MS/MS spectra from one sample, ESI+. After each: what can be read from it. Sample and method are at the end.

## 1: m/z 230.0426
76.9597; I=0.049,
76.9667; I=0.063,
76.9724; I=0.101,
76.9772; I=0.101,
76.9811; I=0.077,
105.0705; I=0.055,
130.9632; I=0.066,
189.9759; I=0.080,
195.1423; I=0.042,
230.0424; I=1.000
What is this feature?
Reads as inorganic or metal-containing ion. RT 224 s.

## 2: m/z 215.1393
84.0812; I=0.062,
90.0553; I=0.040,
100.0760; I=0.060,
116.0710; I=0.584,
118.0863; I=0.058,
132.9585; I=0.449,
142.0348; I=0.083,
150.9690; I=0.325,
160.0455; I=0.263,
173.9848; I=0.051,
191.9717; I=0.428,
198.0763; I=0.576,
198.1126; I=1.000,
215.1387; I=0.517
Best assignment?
C10H19N2O3+; most likely C10H18N2O3 as [M+H]+. No structure assigned. RT 60 s.

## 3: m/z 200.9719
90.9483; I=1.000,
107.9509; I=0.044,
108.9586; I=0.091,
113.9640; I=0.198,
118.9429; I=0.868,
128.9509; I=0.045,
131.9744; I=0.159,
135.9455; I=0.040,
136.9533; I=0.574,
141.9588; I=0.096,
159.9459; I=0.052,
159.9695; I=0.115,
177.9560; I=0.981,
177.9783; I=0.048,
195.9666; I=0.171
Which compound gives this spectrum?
Reads as inorganic or metal-containing ion. RT 13 s.

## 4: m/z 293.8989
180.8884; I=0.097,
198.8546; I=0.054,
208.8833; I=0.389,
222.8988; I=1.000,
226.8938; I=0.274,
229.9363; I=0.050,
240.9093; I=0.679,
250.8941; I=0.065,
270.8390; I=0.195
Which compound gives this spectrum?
Reads as inorganic or metal-containing ion. RT 16 s.

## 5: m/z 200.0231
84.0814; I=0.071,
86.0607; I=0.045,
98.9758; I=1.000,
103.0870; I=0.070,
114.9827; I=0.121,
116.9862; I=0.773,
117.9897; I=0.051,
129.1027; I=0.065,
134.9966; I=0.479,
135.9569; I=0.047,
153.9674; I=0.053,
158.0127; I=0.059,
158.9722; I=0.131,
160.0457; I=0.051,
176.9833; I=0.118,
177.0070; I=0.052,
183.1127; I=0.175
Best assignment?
Reads as inorganic or metal-containing ion. RT 58 s.

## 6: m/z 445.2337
137.0598; I=0.396 <C8H9O2+>,
179.0706; I=0.135 <C10H11O3+>,
249.1598; I=0.070 <C14H21N2O2+>,
250.1439; I=1.000 <C14H20NO3+>,
267.1704; I=0.691 <C14H23N2O3+>,
307.7760; I=0.064,
445.2339; I=0.372 <C24H33N2O6+ precursor>
Best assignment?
[M+H]+ of C24H32N2O6; best candidate, uncertain: JBIR-94, COc1cc(CCC(=O)NCCCCNC(=O)CCc2ccc(O)c(OC)c2)ccc1O. Class: Phenols. RT 333 s.
Chance of each structure for C24H32N2O6 [M+H]+: 0.66 JBIR-94, COc1cc(CCC(=O)NCCCCNC(=O)CCc2ccc(O)c(OC)c2)ccc1O; 0.34 not listed

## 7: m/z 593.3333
285.1598; I=0.059 <C17H21N2O2+>,
343.1654; I=0.419 <C19H23N2O4+>,
344.1729; I=1.000 <C19H24N2O4+•>,
345.1725; I=0.050,
468.2488; I=0.143 <C26H34N3O5+>,
469.2574; I=0.064,
593.3333; I=0.596 <C33H45N4O6+ precursor>
Which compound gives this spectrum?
C33H45N4O6+; most likely C33H44N4O6 as [M+H]+. No structure assigned. Class: Tetrapyrroles and derivatives. RT 334 s.
Chance of each structure for C33H44N4O6 [M+H]+: 0.16 CCC1=C(C)C(Cc2[nH]c(C=C3N=C(CC4NC(=O)C(C)C4CC)C(C)=C3CCC(=O)O)c(CCC(=O)O)c2C)NC1=O (in silico); 0.84 not listed

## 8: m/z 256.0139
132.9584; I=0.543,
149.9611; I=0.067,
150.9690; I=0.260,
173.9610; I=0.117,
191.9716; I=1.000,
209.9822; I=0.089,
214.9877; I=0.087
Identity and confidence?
Reads as inorganic or metal-containing ion. RT 19 s.

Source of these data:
Sample origin: Mus musculus
Mass spectrometer: Q Exactive
Method: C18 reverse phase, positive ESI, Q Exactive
Extract: methanol-water (4:1)
Time: day 0
Treatment: iron-enriched diet (0.6% Fe)
Material: feces
Health: healthy
Project: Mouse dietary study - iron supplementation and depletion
